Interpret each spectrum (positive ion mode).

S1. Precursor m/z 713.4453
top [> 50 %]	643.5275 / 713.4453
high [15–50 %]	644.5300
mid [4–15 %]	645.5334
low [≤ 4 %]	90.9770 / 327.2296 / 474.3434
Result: Tentative composition C36H66NaO12+. This ion alone may not settle the call. Observed at 694 s.

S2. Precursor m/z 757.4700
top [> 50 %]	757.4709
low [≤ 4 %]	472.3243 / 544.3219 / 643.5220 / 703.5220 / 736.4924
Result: The ion is C38H70NaO13+. This ion alone may not settle the call. Observed at 694 s.

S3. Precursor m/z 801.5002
top [> 50 %]	801.4959 [precursor]
mid [4–15 %]	277.2194 [C18H29O2+] / 643.5126 / 669.4027
Result: Likely formula C40H74O14 ([M+Na]+, ion C40H74NaO14+). This ion alone may not settle the call. Observed at 695 s.

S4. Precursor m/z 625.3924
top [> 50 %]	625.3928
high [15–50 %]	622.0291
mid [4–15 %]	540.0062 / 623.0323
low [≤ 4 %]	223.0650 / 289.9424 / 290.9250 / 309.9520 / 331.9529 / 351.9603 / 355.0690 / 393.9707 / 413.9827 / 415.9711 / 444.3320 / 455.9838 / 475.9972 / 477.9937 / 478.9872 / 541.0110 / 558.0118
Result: Tentative composition C32H58NaO10+. This ion alone may not settle the call. Observed at 702 s.

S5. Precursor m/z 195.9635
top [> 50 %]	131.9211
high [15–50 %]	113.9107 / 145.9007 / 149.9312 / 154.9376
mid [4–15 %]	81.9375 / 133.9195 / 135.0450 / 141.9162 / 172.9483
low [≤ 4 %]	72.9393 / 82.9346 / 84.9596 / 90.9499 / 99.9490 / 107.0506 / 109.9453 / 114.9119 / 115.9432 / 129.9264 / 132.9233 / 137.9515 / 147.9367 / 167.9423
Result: Likely inorganic or metal-containing ion. Observed at 741 s.

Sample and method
Organism: Homo sapiens
Acquired on: maXis
Preparation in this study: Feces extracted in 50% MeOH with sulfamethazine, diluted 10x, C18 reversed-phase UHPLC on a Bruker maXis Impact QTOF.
Treatment: with buffer
Material: feces
Method: C18 RP-UHPLC, Bruker maXis Impact
Clinical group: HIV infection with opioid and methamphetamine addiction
Extract: 50% methanol
Data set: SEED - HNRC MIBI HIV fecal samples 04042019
Keywords: CMI, SEED, HIV, fecal, Human
